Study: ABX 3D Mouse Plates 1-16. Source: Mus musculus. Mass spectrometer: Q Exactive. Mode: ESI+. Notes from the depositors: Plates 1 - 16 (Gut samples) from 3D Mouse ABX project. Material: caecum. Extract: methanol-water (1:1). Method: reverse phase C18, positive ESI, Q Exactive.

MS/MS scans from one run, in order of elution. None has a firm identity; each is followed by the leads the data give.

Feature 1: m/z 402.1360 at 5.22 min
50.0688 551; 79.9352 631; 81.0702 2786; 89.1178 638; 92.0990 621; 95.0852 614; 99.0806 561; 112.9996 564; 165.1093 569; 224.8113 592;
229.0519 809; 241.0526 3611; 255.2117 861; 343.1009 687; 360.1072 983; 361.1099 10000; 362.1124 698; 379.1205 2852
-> Low-mass fragments fit 99.0806 C6H11O+, 95.0852 C7H11+, 81.0702 C6H9+.

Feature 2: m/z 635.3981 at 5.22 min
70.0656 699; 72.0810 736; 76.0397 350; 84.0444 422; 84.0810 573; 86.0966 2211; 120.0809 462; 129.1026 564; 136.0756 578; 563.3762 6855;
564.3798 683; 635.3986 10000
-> Low-mass fragments fit 136.0756 C8H10NO+, 129.1026 C6H13N2O+, 120.0809 C8H10N+, 86.0966 C5H12N+, 84.0810 C5H10N+, 84.0444 C4H6NO+, 76.0397 C2H6NO2+, 72.0810 C4H10N+, 70.0656 C4H8N+.

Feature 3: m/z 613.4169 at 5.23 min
59.0496 10000 C3H7O+; 103.0755 1550 C5H11O2+; 117.0911 778 C6H13O2+; 131.0704 8755 C6H11O3+
-> Ion formula probably C30H61O12+. Another ion of the same compound would help confirm this.

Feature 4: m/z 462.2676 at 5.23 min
81.0702 854 C6H9+; 93.0701 796 C7H9+; 95.0856 1205 C7H11+; 107.0855 1301 C8H11+; 109.1010 607 C8H13+; 121.1015 878 C9H13+; 126.0220 10000 C2H8NO3S+; 133.1012 1105 C10H13+; 157.1015 614 C12H13+; 159.1175 2306 C12H15+;
185.1324 946 C14H17+; 187.1492 696 C14H19+; 199.1480 1163 C15H19+; 208.0645 2451 C7H14NO4S+; 209.1329 4668 C16H17+; 211.1484 858 C16H19+; 213.1644 2178 C16H21+; 225.1643 825 C17H21+; 227.1432 4236 C16H19O+; 227.1799 782 C17H23+;
241.1942 1086; 295.2428 682 C22H31+; 319.2425 4431 C24H31+; 337.2525 7495 C24H33O+; 344.8555 624; 443.3212 760; 446.2175 657; 462.2667 5366 C26H40NO4S+ precursor
-> Ion formula probably C26H40NO4S+.

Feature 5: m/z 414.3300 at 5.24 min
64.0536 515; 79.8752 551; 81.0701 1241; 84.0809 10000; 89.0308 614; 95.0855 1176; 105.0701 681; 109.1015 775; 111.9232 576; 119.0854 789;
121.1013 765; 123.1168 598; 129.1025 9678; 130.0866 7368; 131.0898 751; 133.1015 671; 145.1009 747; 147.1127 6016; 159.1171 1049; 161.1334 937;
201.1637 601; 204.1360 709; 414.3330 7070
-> Low-mass fragments fit 159.1171 C12H15+, 147.1127 C6H15N2O2+, 145.1009 C11H13+, 133.1015 C10H13+, 130.0866 C6H12NO2+, 129.1025 C6H13N2O+, 123.1168 C9H15+, 121.1013 C9H13+, 119.0854 C9H11+, 109.1015 C8H13+, 105.0701 C8H9+, 95.0855 C7H11+, 84.0809 C5H10N+, 81.0701 C6H9+.

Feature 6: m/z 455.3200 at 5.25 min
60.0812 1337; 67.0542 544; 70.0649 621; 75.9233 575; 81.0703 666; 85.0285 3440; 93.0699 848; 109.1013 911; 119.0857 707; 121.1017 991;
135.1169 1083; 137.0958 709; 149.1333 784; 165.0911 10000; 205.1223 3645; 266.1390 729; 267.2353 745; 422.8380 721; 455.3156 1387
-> Low-mass fragments fit 135.1169 C10H15+, 121.1017 C9H13+, 119.0857 C9H11+, 109.1013 C8H13+, 93.0699 C7H9+, 85.0285 C4H5O2+, 81.0703 C6H9+, 70.0649 C4H8N+, 67.0542 C5H7+, 60.0812 C3H10N+.

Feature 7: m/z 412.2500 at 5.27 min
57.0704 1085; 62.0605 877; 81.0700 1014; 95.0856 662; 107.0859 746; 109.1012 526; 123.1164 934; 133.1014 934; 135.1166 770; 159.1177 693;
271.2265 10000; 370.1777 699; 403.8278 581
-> Low-mass fragments fit 135.1166 C10H15+, 133.1014 C10H13+, 123.1164 C9H15+, 109.1012 C8H13+, 107.0859 C8H11+, 95.0856 C7H11+, 81.0700 C6H9+, 62.0605 C2H8NO+, 57.0704 C4H9+. Formula candidates: C22H38NO4S+ 0.15.

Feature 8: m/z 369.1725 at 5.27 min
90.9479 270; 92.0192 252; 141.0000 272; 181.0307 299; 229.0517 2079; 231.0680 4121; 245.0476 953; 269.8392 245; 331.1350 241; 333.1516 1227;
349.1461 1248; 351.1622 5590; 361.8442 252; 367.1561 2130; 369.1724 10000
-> Reads as iron adduct ion (FeC18H33O4+).

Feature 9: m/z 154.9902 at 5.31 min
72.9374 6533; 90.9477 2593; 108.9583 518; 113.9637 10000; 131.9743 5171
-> Likely inorganic or metal-containing ion.

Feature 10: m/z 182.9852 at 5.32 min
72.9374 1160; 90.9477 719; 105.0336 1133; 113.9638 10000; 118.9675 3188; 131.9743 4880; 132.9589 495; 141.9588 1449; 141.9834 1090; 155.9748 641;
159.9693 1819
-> Likely inorganic or metal-containing ion.

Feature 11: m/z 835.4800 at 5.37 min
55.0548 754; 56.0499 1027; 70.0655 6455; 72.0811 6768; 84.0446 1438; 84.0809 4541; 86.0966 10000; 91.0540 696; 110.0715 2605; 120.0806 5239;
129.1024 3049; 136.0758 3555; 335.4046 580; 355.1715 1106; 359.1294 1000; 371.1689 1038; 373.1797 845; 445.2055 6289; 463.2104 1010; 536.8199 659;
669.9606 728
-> Low-mass fragments fit 136.0758 C8H10NO+, 129.1024 C6H13N2O+, 120.0806 C8H10N+, 110.0715 C5H8N3+, 91.0540 C7H7+, 86.0966 C5H12N+, 84.0809 C5H10N+, 84.0446 C4H6NO+, 72.0811 C4H10N+, 70.0655 C4H8N+, 56.0499 C3H6N+, 55.0548 C4H7+.

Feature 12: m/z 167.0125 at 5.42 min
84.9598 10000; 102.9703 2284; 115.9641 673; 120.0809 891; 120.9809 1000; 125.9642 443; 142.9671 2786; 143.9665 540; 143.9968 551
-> Reads as calcium adduct ion (CaC5H7N2O2+).

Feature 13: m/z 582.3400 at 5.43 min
70.0656 758 C4H8N+; 81.0701 765 C6H9+; 86.0965 729 C5H12N+; 127.0868 1033; 146.0603 10000 C9H8NO+; 155.0816 509; 174.0551 6226 C10H8NO2+; 192.0657 8730 C10H10NO3+; 399.7484 632
-> Ion formula probably C34H48NO7+.

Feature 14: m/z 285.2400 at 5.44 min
54.0481 511; 57.0341 1439 C3H5O+; 57.0704 8354 C4H9+; 67.0548 991 C5H7+; 69.0705 1057 C5H9+; 71.0859 7402 C5H11+; 81.0701 2491 C6H9+; 83.0859 1073 C6H11+; 85.1016 2957 C6H13+; 89.0604 965;
95.0856 5459 C7H11+; 97.1017 870 C7H13+; 109.1016 2905 C8H13+; 116.1300 698; 123.1173 986 C9H15+; 194.1154 709; 221.1698 687; 229.2173 1298 C14H29O2+ (C3H4O lost); 285.2431 10000 C17H33O3+ precursor
-> Ion formula probably C17H33O3+.

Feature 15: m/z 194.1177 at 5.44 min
58.0656 1985 C3H8N+; 111.9684 2207; 129.9791 1146; 130.9664 378; 135.0441 5903 C8H7O2+ (C3H9N lost); 148.9772 473; 188.9255 343; 194.1177 10000 C11H16NO2+ precursor
-> Ion C11H16NO2+, likely [M]+ of C11H16NO2; structure open.
Candidates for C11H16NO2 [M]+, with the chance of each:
- (4-carboxyphenyl)methyl-trimethylazanium, C[N+](C)(C)Cc1ccc(C(=O)O)cc1 (0.50)
- something else (0.50)

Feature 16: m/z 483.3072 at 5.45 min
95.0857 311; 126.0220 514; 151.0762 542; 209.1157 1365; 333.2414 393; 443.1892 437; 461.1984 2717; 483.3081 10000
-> Ion formula probably C28H44NaO5+. This scan alone may not settle the call.

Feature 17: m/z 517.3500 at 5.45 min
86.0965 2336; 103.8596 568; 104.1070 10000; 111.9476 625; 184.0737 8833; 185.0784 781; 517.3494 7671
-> Low-mass fragments fit 104.1070 C5H14NO+, 86.0965 C5H12N+.

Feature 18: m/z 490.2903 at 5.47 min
57.0704 906 C4H9+; 71.0859 889 C5H11+; 85.1014 698 C6H13+; 86.0966 3845 C5H12N+; 95.0856 905 C7H11+; 104.1070 1508 C5H14NO+; 146.9818 10000 C2H5NaO4P+; 184.0742 967; 285.2421 5273 C17H33O3+; 431.2169 4409 C19H37NaO7P+ (C3H9N lost);
490.2935 1699 C22H46NNaO7P+ precursor
-> Tentatively the lipid LPC 14:0 (C22H46NO7P, [M+Na]+).

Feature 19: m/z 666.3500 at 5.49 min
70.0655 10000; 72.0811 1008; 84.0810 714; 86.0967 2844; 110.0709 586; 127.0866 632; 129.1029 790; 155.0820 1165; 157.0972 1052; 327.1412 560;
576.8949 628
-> Low-mass fragments fit 157.0972 C7H13N2O2+, 155.0820 C7H11N2O2+, 129.1029 C6H13N2O+, 127.0866 C6H11N2O+, 110.0709 C5H8N3+, 86.0967 C5H12N+, 84.0810 C5H10N+, 72.0811 C4H10N+, 70.0655 C4H8N+.
